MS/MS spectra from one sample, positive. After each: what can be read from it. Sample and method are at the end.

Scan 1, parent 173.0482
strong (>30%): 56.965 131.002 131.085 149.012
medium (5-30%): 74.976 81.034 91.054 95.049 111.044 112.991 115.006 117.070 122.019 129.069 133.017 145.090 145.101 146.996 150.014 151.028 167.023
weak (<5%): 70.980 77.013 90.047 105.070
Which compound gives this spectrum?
Probably not a sample metabolite as such: calcium adduct ion, CaC6H13O3+. RT = 4.4 min

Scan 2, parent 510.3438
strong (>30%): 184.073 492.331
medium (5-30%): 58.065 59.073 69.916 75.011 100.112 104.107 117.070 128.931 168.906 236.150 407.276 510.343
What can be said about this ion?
By mass alone: 104.107 C5H14NO+, 100.112 C6H14N+, 58.065 C3H8N+. Often a marker: 104.107 (choline); isomers are possible. RT = 4.9 min

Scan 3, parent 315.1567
strong (>30%): 315.157 [C17H24NaO4+ precursor]
medium (5-30%): 132.044 135.080 [C9H11O+] 163.075 [C10H11O2+] 255.135 [C15H20NaO2+ (loss of C2H4O2)]
weak (<5%): 79.054 [C6H7+] 81.070 [C6H9+] 91.054 [C7H7+] 95.086 [C7H11+] 107.085 [C8H11+] 109.065 [C7H9O+] 109.102 [C8H13+] 117.070 [C9H9+] 119.085 [C9H11+] 131.085 [C10H11+] 137.095 [C9H13O+] 147.080 [C10H11O+] 147.117 [C11H15+] 183.116 [C14H15+] 187.075 [C12H11O2+] 209.133 [C16H17+] 215.143 [C15H19O+] 237.126 246.165 251.079 283.108 297.184
What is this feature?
Best ion formula, uncertain: C17H24NaO4+. This scan alone may not settle the call. RT = 4.7 min.
Possible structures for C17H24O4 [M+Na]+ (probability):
  14% isotrichodermin, CC(=O)OC1CC2(C)C3(C)CCC(C)=CC3OC1C21CO1
  4% CC(=O)OC1CC2C(C)CCC3C(C)C(=O)OC23C=C1C
  82% something else

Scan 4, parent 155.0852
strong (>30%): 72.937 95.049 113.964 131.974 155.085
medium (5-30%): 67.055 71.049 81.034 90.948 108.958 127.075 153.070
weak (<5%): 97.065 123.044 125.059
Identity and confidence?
Best ion formula, uncertain: C12H11+. Possibly formed in the source. Some main peaks are unassigned, so the spectrum may be mixed. RT = 4.4 min

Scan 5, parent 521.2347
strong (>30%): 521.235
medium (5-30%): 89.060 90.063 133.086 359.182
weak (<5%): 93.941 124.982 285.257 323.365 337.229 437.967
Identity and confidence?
Precursor loses C6H10O5 to 359.182. By mass alone: 133.086 C6H13O3+, 89.060 C4H9O2+. Often a marker: 133.086 (polyethylene glycol unit), 89.060 (polyethylene glycol unit); isomers are possible. RT = 4.4 min

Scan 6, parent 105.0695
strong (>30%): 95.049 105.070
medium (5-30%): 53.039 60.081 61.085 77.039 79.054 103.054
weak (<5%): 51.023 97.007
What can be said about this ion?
Ion formula C8H9+; adduct and structure open. RT = 4.4 min

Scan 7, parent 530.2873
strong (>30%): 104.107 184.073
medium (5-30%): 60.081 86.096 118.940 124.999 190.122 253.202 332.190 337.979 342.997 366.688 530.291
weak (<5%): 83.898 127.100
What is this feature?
By mass alone: 104.107 C5H14NO+, 86.096 C5H12N+, 60.081 C3H10N+. Often a marker: 104.107 (choline); isomers are possible. RT = 4.6 min

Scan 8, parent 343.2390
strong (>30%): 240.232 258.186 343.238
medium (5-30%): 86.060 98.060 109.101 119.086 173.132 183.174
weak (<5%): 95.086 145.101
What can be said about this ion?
By mass alone: 173.132 C13H17+, 119.086 C9H11+, 109.101 C8H13+, 98.060 C5H8NO+, 86.060 C4H8NO+. Formula candidates: C21H31N2O2+ 0.36. RT = 4.9 min

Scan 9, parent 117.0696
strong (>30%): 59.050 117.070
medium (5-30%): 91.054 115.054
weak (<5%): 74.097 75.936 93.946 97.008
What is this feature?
Ion formula C9H9+; adduct and structure open. This scan alone may not settle the call. RT = 4.4 min

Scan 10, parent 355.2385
strong (>30%): 86.060 [C4H8NO+] 98.060 [C5H8NO+] 183.150 [C10H19N2O+] 185.132 [C14H17+] 270.186 [C18H24NO+ (loss of C4H7NO)] 355.238 [C22H31N2O2+ precursor]
medium (5-30%): 79.054 [C6H7+] 98.096 [C6H12N+] 112.076 [C6H10NO+] 117.070 [C9H9+] 119.085 [C9H11+] 143.085 [C11H11+] 145.101 [C11H13+] 157.101 [C12H13+] 159.117 [C12H15+] 165.138 [C10H17N2+]
Best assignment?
Best ion formula, uncertain: C22H31N2O2+. RT = 4.8 min

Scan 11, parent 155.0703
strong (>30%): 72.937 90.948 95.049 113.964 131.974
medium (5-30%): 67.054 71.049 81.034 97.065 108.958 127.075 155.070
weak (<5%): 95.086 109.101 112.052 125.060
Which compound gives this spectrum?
Ion formula C8H11O3+; adduct and structure open. Some main peaks are unassigned, so the spectrum may be mixed. RT = 4.9 min

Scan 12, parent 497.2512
strong (>30%): 125.096 [C8H13O+] 155.106 [C9H15O2+] 251.200 [C16H27O2+] 325.237 [C19H33O4+]
medium (5-30%): 55.018 [C3H3O+] 67.055 [C5H7+] 69.070 [C5H9+] 79.054 [C6H7+] 81.070 [C6H9+] 85.101 [C6H13+] 93.070 [C7H9+] 95.086 [C7H11+] 97.101 [C7H13+] 98.984 [H4O4P+] 107.085 [C8H11+] 109.101 [C8H13+] 113.096 [C7H13O+] 121.101 [C9H13+] 123.116 [C9H15+] 135.116 [C10H15+] 141.128 [C9H17O+] 149.132 [C11H17+] 173.021 [C3H10O6P+] 205.194 [C15H25+] 215.180 [C16H23+] 223.207 233.191 [C16H25O+] 389.862
What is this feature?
A weak lead: LPG 16:2;O, C22H41O10P, [M+H]+. RT = 4.8 min

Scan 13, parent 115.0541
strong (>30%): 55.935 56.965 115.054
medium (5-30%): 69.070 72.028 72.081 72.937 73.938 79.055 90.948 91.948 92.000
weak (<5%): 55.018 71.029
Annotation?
Likely inorganic or metal-containing ion. This scan alone may not settle the call. RT = 4.3 min

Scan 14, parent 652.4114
strong (>30%): 89.060 [C4H9O2+ (piece *CCOCCO)] 133.086 [C6H13O3+ (piece *CCOCCOCCO)]
medium (5-30%): 81.070 [C6H9+] 87.044 [C4H7O2+] 168.035 177.112 [C8H17O4+ (piece *CCOCCOCCOCCO)] 207.177 429.406
weak (<5%): 56.952
Identity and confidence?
Likely HO-PEG14-OH, OCCOCCOCCOCCOCCOCCOCCOCCOCCOCCOCCOCCOCCOCCO (C28H58O15, [M+NH4]+). Class: Organooxygen compounds. RT = 4.3 min.
Possible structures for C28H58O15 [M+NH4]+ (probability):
  85% HO-PEG14-OH, OCCOCCOCCOCCOCCOCCOCCOCCOCCOCCOCCOCCOCCOCCO
  15% something else

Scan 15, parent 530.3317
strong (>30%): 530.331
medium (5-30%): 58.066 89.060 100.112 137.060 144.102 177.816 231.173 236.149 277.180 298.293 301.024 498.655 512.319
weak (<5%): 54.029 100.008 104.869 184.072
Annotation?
By mass alone: 144.102 C7H14NO2+, 100.112 C6H14N+, 89.060 C4H9O2+, 58.066 C3H8N+. Often a marker: 89.060 (polyethylene glycol unit); isomers are possible. RT = 4.3 min

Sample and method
Source given for the study: environmental samples
Instrument: Q Exactive
Preparation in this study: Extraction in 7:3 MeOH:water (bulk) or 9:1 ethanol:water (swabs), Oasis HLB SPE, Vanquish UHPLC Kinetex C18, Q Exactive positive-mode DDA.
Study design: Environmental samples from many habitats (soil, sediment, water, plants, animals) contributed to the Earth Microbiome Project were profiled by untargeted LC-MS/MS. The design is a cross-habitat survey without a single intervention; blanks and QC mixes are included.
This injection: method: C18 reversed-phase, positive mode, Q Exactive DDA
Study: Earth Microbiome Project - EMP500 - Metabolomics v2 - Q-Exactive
